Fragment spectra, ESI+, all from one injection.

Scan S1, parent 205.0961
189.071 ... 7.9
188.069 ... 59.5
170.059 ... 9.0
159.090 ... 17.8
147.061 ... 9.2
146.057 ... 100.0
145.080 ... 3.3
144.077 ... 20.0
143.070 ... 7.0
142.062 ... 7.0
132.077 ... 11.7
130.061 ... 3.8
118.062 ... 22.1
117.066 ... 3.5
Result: Mass differences fit NH3 to 188.069, CH2O2 to 159.090. Fragments with one fitting formula: 143.070 C7H11O3+. Candidate ion formulas, none certain: C9H14N2NaO2+ 0.21. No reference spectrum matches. Observed at 67 s.

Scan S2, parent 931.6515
468.346 ... 5.8
467.333 ... 28.1
466.330 ... 100.0
448.318 ... 26.4 <C23H47NO5P+>
392.301 ... 14.2 <C20H42NO6+>
329.163 ... 5.5 <C15H26N2O4P+>
313.331 ... 6.9
312.326 ... 28.5 <C20H42NO+>
295.320 ... 7.5
294.317 ... 63.3 <C20H40N+>
251.121 ... 5.4
155.011 ... 10.2 <C3H8O5P+>
Result: Best ion formula, uncertain: C46H97N2O12P2+. (p = 0.80). Observed at 520 s.

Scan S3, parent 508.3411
508.337 ... 4.1 <precursor>
459.252 ... 5.3
315.280 ... 3.7
313.276 ... 12.2 <C22H35N+•>
185.076 ... 11.5
184.072 ... 100.0 <C9H12O4+•>
163.071 ... 4.3
146.977 ... 16.9
124.997 ... 8.0
104.103 ... 15.3
86.090 ... 6.6
Result: Likely the lipid LPC 17:1 (C25H50NO7P, [M+H]+). (p = 0.90). Observed at 456 s.

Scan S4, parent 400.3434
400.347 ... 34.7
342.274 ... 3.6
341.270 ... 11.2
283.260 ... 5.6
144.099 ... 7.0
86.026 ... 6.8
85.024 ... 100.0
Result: Ion formula C23H46NO4+; adduct and structure open. A better scan would help confirm this. Much of the strong signal is not assigned to this ion. Observed at 504 s.

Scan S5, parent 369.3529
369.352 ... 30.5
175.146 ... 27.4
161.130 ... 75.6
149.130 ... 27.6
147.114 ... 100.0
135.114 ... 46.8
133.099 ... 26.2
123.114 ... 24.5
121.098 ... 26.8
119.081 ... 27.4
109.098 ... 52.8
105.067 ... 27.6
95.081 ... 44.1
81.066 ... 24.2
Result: Ion formula C27H45+; adduct and structure open. A better scan would help confirm this. Much of the strong signal is not assigned to this ion. Observed at 750 s.

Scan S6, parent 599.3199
340.294 ... 36.2
339.290 ... 100.0 <C21H39O3+>
261.035 ... 3.1
181.082 ... 4.4
155.009 ... 12.6
135.114 ... 4.1
123.043 ... 3.2
107.082 ... 3.4
Result: A weak lead: LPI 18:1, C27H51O12P, [M+H]+. A better scan would help confirm this. (p = 0.68). Observed at 469 s.

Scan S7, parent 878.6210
537.519 ... 14.2
536.506 ... 33.3 <C34H66NO3+>
520.509 ... 8.5 <C34H66NO2+>
519.503 ... 12.0
518.494 ... 32.6 <C34H64NO2+>
506.492 ... 11.0 <C33H64NO2+>
457.244 ... 7.5 <C23H37O9+>
282.278 ... 22.1 <C18H36NO+>
265.270 ... 22.2
264.269 ... 100.0 <C18H34N+>
252.270 ... 21.5
184.074 ... 24.0 <C9H12O4+•>
181.082 ... 8.7
123.037 ... 11.8
Result: A weak lead: Hex2Cer 34:1;O3, C46H87NO14, [M+H]+. (p = 0.82). Observed at 675 s.

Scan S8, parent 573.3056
314.278 ... 21.9
313.274 ... 100.0 <C19H37O3+>
261.036 ... 5.8 <C6H14O9P+>
253.141 ... 3.5
197.075 ... 3.1
193.083 ... 3.7
181.084 ... 4.8
173.018 ... 6.1
155.008 ... 14.9
137.055 ... 5.2
123.038 ... 5.8
109.095 ... 3.9
98.976 ... 3.9
Result: A weak lead: LPI 16:0, C25H49O12P, [M+H]+. A better scan would help confirm this. (p = 0.69). Observed at 454 s.

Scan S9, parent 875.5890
544.346 ... 5.7
522.354 ... 5.1 <C26H53NO7P+>
439.299 ... 18.4
438.300 ... 100.0
421.293 ... 7.5
420.290 ... 19.1
365.268 ... 6.1
364.265 ... 12.4 <C25H34NO+>
297.277 ... 4.2
284.294 ... 38.5 <C18H38NO+>
267.288 ... 13.2
266.284 ... 65.7 <C18H36N+>
195.099 ... 6.0
155.005 ... 6.6
Result: Best ion formula, uncertain: C42H89N2O12P2+. (p = 0.58). Observed at 476 s.

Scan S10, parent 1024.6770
522.518 ... 5.5
521.515 ... 20.1
520.509 ... 58.0
503.504 ... 6.6
502.500 ... 13.6 <C34H64NO+>
490.498 ... 6.1 <C33H64NO+>
407.246 ... 5.1
407.206 ... 4.8 <C22H31O7+>
403.318 ... 5.3
403.197 ... 6.6 <C19H31O9+>
282.279 ... 13.7 <C18H36NO+>
265.273 ... 18.8
264.269 ... 100.0 <C18H34N+>
252.269 ... 7.6 <C17H34N+>
Result: C52H98NO18+; most likely C52H97NO18 as [M+H]+. No structure assigned. Class: Sphingolipids. (p = 0.94). Observed at 669 s.
Ranked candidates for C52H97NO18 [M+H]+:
  CCCCCCCCCCCCCC=CC(O)C(COC1OC(CO)C(OC2OC(CO)C(OC3OC(CO)C(O)C(O)C3O)C(O)C2O)C(O)C1O)NC(=O)CCCCCCCCCCCCCCC: 0.29
  iGb3Cer d18:1/16:0, CCCCCCCCCCCCCC=CC(O)C(COC1OC(CO)C(OC2OC(CO)C(O)C(OC3OC(CO)C(O)C(O)C3O)C2O)C(O)C1O)NC(=O)CCCCCCCCCCCCCCC: 0.09
  CCCCCCCCCCCCCC=CC(O)C(COC1OC(COC2OC(COC3OC(CO)C(O)C(O)C3O)C(O)C(O)C2O)C(O)C(O)C1O)NC(=O)CCCCCCCCCCCCCCC: 0.05
  none of these: 0.57

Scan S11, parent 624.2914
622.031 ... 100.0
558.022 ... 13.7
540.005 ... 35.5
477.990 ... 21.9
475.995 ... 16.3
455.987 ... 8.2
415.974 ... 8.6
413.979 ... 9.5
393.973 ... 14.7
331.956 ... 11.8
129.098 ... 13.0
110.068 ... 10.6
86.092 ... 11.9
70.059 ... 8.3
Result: Best ion formula, uncertain: C28H42N5O11+. A better scan would help confirm this. Much of the strong signal is not assigned to this ion. Observed at 244 s.

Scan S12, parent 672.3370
415.236 ... 58.3
318.182 ... 34.4 <C17H24N3O3+>
258.108 ... 42.3 <C10H16N3O5+>
240.099 ... 18.1
230.116 ... 11.5
211.145 ... 57.3 <C11H19N2O2+>
205.098 ... 20.3 <C11H13N2O2+>
188.071 ... 14.5 <C11H10NO2+>
184.150 ... 18.8
183.147 ... 100.0
129.061 ... 25.2
102.050 ... 12.9
84.039 ... 12.2
70.060 ... 14.5
Result: C32H46N7O9+; most likely C32H45N7O9 as [M+H]+. No structure assigned. Class: Polypeptides. (p = 0.89). Observed at 247 s.

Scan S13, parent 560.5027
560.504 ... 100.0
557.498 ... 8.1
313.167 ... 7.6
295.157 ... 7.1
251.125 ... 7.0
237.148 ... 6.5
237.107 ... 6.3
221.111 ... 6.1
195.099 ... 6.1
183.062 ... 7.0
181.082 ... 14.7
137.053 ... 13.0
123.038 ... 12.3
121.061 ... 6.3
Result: Ion formula C34H67NNaO3+; adduct and structure open. This ion alone may not settle the call. Observed at 780 s.

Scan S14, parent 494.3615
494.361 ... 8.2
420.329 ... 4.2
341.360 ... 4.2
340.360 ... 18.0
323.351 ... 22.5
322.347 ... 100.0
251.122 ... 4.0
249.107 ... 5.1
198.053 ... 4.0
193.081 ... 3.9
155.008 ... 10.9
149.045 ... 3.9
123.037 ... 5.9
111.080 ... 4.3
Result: No confident formula. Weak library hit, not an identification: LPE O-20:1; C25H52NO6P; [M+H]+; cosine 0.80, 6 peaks. Observed at 567 s.

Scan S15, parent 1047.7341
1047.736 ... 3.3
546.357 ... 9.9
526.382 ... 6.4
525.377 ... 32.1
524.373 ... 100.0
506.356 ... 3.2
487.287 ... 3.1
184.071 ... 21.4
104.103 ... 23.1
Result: Ion formula C52H109N2O14P2+; adduct and structure open. Much of the strong signal is not assigned to this ion. Observed at 510 s.

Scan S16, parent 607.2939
607.292 ... 100.0 <precursor>
579.331 ... 3.6
548.279 ... 10.4
547.269 ... 26.0 <C34H35N4O3+>
461.234 ... 4.0 <C30H29N4O+>
323.146 ... 4.0 <C15H21N3O5+•>
267.117 ... 4.4 <C21H15+>
255.121 ... 3.9 <C11H17N3O4+•>
251.127 ... 6.2 <C14H19O4+>
237.108 ... 6.7
223.095 ... 5.4
197.076 ... 4.6
195.099 ... 5.0 <C9H13N3O2+•>
123.037 ... 8.6
Result: Best ion formula, uncertain: C36H39N4O5+. A better scan would help confirm this. (p = 0.78). Observed at 644 s.

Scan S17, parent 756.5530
756.555 ... 6.0 <precursor>
697.479 ... 4.5 <C39H70O8P+>
573.488 ... 9.0 <C37H65O4+>
552.513 ... 3.0
551.506 ... 11.5 <C35H67O4+>
185.074 ... 4.9
184.072 ... 100.0 <C9H12O4+•>
146.979 ... 19.1
123.040 ... 3.8
86.091 ... 8.0
Result: Best ion formula, uncertain: C42H79NO8P+. A better scan would help confirm this. (p = 0.79). Observed at 608 s.

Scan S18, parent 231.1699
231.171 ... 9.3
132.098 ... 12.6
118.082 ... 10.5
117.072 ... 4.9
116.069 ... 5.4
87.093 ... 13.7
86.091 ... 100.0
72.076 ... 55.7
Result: C11H23N2O3+; most likely C11H22N2O3 as [M+H]+. No structure assigned. Much of the strong signal is not assigned to this ion. Observed at 67 s.

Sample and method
Source: Homo sapiens
MS platform: maXis
Sample metadata: clinical group: cystic fibrosis; material: sputum; extract: ethyl acetate and methanol; method: Bruker maXis Impact II, C18 reversed-phase LC-MS/MS
Dataset: Longitudinal CF Sputum Samples
Accession: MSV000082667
